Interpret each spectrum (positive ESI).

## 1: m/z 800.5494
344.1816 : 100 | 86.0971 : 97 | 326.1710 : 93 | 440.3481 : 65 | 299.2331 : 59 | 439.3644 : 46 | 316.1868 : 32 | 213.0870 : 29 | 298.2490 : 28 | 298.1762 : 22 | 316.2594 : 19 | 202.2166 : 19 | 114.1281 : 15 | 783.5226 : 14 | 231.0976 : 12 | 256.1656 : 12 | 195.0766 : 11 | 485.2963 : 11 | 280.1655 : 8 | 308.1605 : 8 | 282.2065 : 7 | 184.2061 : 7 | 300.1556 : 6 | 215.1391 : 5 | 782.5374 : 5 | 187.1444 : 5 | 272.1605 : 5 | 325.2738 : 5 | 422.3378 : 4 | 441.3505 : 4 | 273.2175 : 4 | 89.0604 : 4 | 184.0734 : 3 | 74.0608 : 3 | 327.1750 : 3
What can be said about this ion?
Precursor loses NH3 to 783.5226. Fragments with one fitting formula: 114.1281 C7H16N+, 86.0971 C5H12N+. Retention time: 44.3 min.

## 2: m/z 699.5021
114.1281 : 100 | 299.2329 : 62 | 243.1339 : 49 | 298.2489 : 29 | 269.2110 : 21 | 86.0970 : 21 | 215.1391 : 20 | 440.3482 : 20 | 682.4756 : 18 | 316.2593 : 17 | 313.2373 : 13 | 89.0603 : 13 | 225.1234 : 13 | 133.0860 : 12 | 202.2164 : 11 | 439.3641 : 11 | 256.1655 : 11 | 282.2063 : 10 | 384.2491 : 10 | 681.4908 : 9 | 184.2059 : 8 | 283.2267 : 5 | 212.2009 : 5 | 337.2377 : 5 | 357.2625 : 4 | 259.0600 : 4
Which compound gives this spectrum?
Precursor loses NH3 to 682.4756. Fragments with one fitting formula: 114.1281 C7H16N+, 89.0603 C4H9O2+, 86.0970 C5H12N+. Commonly read as 86.0970 (leucine or isoleucine immonium), though other structures fit. Retention time: 44.4 min.

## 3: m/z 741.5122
114.1281 : 100 "C7H16N+" | 299.2329 : 87 "C16H31N2O3+" | 706.4747 : 62 "C37H64N5O8+" | 298.2488 : 37 "C16H32N3O2+" | 440.3482 : 35 | 316.2595 : 31 "C16H34N3O3+" | 202.2165 : 24 "C12H28NO+" | 705.4910 : 23 "C37H65N6O7+" | 439.3643 : 22 "C24H47N4O3+" | 256.1655 : 20 "C12H22N3O3+" | 239.1390 : 14 "C12H19N2O3+" | 267.1339 : 12 "C13H19N2O4+" | 408.2495 : 11 "C21H34N3O5+" | 184.2060 : 11 "C12H26N+" | 282.2064 : 10 "C16H28NO3+" | 707.4775 : 7 | 724.4861 : 6 "C37H66N5O9+" | 285.1445 : 6 "C13H21N2O5+" | 380.2544 : 6 | 477.2714 : 5 | 212.2012 : 5 "C13H26NO+" | 688.4639 : 5 "C37H62N5O7+" | 86.0971 : 4 "C5H12N+" | 422.3374 : 4 | 211.1442 : 4 | 723.5034 : 3 | 300.2368 : 3 | 281.2220 : 3
What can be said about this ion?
Best ion formula, uncertain: C37H69N6O9+. Retention time: 44.4 min.

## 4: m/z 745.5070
114.1280 : 100 "C7H16N+" | 299.2329 : 55 "C16H31N2O3+" | 710.4694 : 28 "C36H64N5O9+" | 298.2487 : 25 | 316.2595 : 20 "C16H34N3O3+" | 440.3476 : 18 | 271.1288 : 16 "C12H19N2O5+" | 256.1655 : 16 "C12H22N3O3+" | 709.4851 : 12 "C36H65N6O8+" | 289.1393 : 12 | 86.0970 : 12 "C5H12N+" | 243.1339 : 12 "C11H19N2O4+" | 269.2110 : 11 "C16H29O3+" | 439.3641 : 11 "C24H47N4O3+" | 412.2442 : 10 | 202.2165 : 10 "C12H28NO+" | 282.2063 : 8 "C16H28NO3+" | 184.2061 : 8 "C12H26N+" | 313.2371 : 7 | 89.0603 : 5 | 133.0860 : 5 | 115.1314 : 5 | 300.2367 : 4 | 212.2010 : 4 | 711.4711 : 4 | 692.4610 : 3
What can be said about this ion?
C36H69N6O10+; most likely C36H68N6O10 as [M+H]+. No structure assigned. Retention time: 44.4 min.

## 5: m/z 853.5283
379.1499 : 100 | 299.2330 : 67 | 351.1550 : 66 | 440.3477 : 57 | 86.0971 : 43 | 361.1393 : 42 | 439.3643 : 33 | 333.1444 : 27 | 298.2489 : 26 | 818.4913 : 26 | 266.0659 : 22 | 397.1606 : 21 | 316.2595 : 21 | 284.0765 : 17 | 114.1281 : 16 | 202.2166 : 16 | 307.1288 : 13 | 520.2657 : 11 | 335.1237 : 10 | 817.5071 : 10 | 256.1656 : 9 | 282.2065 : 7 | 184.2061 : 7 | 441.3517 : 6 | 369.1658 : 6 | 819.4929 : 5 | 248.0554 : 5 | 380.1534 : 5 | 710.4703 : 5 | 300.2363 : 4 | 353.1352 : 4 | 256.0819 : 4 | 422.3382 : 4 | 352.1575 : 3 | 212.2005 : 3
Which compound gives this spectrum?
Precursor loses H2O + NH3 to 818.4913. Fragments with one fitting formula: 114.1281 C7H16N+, 86.0971 C5H12N+. Commonly read as 86.0971 (leucine or isoleucine immonium), though other structures fit. Retention time: 44.4 min.

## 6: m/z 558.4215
89.0603 : 100 "C4H9O2+" | 133.0860 : 82 "C6H13O3+" | 177.1122 : 26 "C8H17O4+" | 71.0863 : 25 "C5H11+" | 85.1018 : 22 "C6H13+" | 215.2007 : 10 "C13H27O2+" | 117.0913 : 8 "C6H13O2+" | 127.1484 : 7 "C9H19+" | 171.1743 : 7 "C11H23O+" | 73.0655 : 6 "C4H9O+" | 259.2269 : 6 "C15H31O3+" | 87.0447 : 5 "C4H7O2+" | 57.0708 : 5 "C4H9+" | 221.1385 : 4 "C10H21O5+" | 107.0707 : 4 | 319.1357 : 4 | 541.3956 : 4 | 131.0705 : 4
Best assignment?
[M+NH4]+ of C27H56O10; best candidate, uncertain: CCCCCCCCCOCCOCCOCCOCCOCCOCCOCCOCCOCCO. Retention time: 44.4 min.
Possible structures for C27H56O10 [M+NH4]+ (probability): CCCCCCCCCOCCOCCOCCOCCOCCOCCOCCOCCOCCO: 0.53 | not listed: 0.47

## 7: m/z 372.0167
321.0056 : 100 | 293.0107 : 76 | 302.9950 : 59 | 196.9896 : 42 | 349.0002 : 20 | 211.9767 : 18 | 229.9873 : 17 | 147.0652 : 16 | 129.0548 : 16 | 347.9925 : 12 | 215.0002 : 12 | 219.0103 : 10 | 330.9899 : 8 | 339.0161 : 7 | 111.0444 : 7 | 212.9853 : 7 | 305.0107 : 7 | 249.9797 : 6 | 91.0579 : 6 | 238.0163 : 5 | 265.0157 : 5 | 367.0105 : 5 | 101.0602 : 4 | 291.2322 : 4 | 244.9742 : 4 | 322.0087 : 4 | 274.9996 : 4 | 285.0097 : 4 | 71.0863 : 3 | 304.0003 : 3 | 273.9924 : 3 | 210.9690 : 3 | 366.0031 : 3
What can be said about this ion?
Candidate ion formulas, none certain: C9H14N3O9S2+, score 0.21. Fragments with one fitting formula: 129.0548 C6H9O3+, 111.0444 C6H7O2+. Retention time: 44.5 min.

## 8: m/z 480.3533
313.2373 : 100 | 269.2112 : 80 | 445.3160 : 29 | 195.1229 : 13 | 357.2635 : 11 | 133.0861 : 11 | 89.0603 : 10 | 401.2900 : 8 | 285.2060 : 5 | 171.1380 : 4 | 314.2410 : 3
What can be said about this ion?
Precursor loses H2O + NH3 to 445.3160. Fragments with one fitting formula: 89.0603 C4H9O2+. Retention time: 44.5 min.

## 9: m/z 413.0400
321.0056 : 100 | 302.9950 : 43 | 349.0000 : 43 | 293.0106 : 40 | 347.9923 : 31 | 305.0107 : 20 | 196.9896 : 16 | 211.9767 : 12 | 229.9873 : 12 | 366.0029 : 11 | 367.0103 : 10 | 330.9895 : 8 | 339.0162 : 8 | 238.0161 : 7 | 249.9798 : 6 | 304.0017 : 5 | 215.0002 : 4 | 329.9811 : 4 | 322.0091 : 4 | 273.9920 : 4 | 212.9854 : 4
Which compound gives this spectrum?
Reads as iron adduct ion (FeC15H19NO9+). Retention time: 44.5 min.

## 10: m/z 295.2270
157.0496 : 100 | 277.2162 : 69 "C18H29O2+" | 81.0705 : 30 "C6H9+" | 203.0915 : 24 | 93.0704 : 23 "C7H9+" | 121.1015 : 22 "C9H13+" | 67.0550 : 20 "C5H7+" | 217.1952 : 19 "C16H25+" | 95.0860 : 19 "C7H11+" | 259.2057 : 18 "C18H27O+" | 123.1171 : 17 "C9H15+" | 295.2267 : 16 "C18H31O3+ (precursor)" | 163.1482 : 16 "C12H19+" | 107.0859 : 16 "C8H11+" | 109.1016 : 16 "C8H13+" | 133.1013 : 16 "C10H13+" | 149.1326 : 15 "C11H17+" | 147.1169 : 15 "C11H15+" | 207.1381 : 14 "C13H19O2+" | 241.1951 : 14 "C18H25+" | 135.1169 : 14 "C10H15+" | 193.1224 : 12 "C12H17O2+" | 158.0530 : 11 | 161.1326 : 10 "C12H17+" | 175.1482 : 10 "C13H19+" | 69.0706 : 10 "C5H9+" | 119.0859 : 10 "C9H11+" | 171.1169 : 10 | 189.1275 : 9 | 83.0862 : 9 "C6H11+" | 161.0962 : 9 "C11H13O+" | 175.1119 : 9 | 105.0703 : 8 "C8H9+" | 179.1068 : 7 "C11H15O2+" | 79.0549 : 7 "C6H7+" | 221.1538 : 7 "C14H21O2+"
What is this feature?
Composition C18H31O3+; not identified further. Retention time: 44.5 min.

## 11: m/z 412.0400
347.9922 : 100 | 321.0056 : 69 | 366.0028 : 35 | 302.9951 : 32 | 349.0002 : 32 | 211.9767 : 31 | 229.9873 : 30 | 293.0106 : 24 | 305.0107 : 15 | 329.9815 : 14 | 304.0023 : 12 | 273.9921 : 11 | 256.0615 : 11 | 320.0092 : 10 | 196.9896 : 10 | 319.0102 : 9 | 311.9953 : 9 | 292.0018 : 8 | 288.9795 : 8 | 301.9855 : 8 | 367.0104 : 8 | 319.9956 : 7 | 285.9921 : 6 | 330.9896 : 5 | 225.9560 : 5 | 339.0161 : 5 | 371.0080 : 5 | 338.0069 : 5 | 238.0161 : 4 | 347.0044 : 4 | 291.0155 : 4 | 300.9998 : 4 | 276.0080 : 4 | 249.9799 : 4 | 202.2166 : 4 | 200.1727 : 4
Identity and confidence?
Candidate ion formulas, none certain: C16H12F2N3O6S+, score 0.14. Retention time: 44.6 min.

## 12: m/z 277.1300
259.0600 : 100 | 124.0520 : 84 "C7H8O2+•" | 123.0443 : 55 "C7H7O2+" | 125.0598 : 51 "C7H9O2+" | 157.0496 : 37 "C7H9O4+" | 95.0496 : 24 "C6H7O+" | 231.0652 : 20 | 155.0339 : 17 | 151.0390 : 12 "C8H7O3+" | 203.0703 : 9 | 167.0339 : 8 | 139.0390 : 8 "C7H7O3+" | 260.0634 : 6 | 97.0289 : 4 "C5H5O2+" | 67.0550 : 4 | 217.1951 : 3 | 259.2056 : 3 | 111.0444 : 3 | 207.1380 : 3
Annotation?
Best ion formula, uncertain: C12H21O7+. Retention time: 44.7 min.

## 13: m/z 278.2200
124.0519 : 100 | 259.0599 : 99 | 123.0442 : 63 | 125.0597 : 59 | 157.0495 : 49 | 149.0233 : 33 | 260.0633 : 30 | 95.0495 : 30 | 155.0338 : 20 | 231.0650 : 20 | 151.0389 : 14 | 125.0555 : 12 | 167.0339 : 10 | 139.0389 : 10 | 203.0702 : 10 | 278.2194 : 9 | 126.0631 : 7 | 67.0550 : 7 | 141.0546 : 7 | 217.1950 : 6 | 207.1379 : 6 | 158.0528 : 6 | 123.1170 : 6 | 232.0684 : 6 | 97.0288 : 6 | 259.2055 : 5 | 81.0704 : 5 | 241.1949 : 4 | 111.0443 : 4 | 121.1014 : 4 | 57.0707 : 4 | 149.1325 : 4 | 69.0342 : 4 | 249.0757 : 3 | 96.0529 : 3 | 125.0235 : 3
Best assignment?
Composition C18H29O2+; not identified further. The selected precursor is its M+1 isotope peak. Retention time: 44.7 min.

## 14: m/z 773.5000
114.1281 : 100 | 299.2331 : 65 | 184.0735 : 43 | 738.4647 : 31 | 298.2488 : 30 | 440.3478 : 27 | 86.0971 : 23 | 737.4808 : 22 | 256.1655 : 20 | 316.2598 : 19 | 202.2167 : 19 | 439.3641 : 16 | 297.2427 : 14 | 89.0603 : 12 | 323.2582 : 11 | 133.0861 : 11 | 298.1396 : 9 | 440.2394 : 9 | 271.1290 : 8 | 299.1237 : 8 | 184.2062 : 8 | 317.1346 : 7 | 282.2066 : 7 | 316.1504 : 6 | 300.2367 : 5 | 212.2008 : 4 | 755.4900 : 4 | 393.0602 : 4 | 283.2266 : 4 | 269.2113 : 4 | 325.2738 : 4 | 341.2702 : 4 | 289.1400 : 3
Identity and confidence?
Precursor loses H2O + NH3 to 738.4647, 2 H2O to 737.4808. Fragments with one fitting formula: 114.1281 C7H16N+, 89.0603 C4H9O2+, 86.0971 C5H12N+. Retention time: 44.7 min.

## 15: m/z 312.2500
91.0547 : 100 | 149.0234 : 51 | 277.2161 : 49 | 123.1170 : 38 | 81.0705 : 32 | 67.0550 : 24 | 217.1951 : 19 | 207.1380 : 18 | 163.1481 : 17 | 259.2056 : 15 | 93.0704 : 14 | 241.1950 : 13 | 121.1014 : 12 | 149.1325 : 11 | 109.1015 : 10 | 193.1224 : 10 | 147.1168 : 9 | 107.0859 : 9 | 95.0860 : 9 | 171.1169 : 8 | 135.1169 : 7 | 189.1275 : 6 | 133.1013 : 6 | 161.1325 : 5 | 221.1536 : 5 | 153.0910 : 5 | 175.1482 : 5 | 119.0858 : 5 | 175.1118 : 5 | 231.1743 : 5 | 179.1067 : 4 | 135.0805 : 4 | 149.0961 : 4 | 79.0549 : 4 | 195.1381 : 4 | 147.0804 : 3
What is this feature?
Fragments with one fitting formula: 109.1015 C8H13+, 107.0859 C8H11+, 95.0860 C7H11+, 93.0704 C7H9+, 91.0547 C7H7+, 81.0705 C6H9+, 67.0550 C5H7+. Commonly read as 91.0547 (benzyl or tropylium), though other structures fit. Retention time: 44.7 min.

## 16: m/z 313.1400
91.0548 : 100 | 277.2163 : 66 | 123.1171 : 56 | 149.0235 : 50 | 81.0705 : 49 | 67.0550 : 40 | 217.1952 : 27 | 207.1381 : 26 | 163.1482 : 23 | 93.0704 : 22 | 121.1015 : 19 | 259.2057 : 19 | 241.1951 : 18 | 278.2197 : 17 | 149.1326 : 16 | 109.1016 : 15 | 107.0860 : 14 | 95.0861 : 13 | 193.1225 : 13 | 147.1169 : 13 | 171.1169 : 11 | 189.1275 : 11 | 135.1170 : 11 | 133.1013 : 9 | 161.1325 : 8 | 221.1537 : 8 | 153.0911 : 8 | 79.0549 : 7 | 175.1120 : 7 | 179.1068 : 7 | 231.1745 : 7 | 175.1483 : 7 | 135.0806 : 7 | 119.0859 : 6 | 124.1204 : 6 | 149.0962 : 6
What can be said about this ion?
Fragments with one fitting formula: 171.1169 C13H15+, 163.1482 C12H19+, 161.1325 C12H17+, 149.1326 C11H17+, 147.1169 C11H15+, 135.1170 C10H15+, 133.1013 C10H13+, 123.1171 C9H15+, 121.1015 C9H13+, 119.0859 C9H11+, 109.1016 C8H13+, 107.0860 C8H11+, 95.0861 C7H11+, 93.0704 C7H9+, 91.0548 C7H7+, 81.0705 C6H9+, 79.0549 C6H7+, 67.0550 C5H7+. Commonly read as 91.0548 (benzyl or tropylium), though other structures fit. Retention time: 44.8 min.

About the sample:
Sample origin: Aspergillus nidulans
Instrument: Q Exactive
Preparation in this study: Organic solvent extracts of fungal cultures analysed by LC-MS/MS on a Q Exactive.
This injection: genotype: rpdA knockdown; strain: FGSC A4; extract: organic solvent extract
Project: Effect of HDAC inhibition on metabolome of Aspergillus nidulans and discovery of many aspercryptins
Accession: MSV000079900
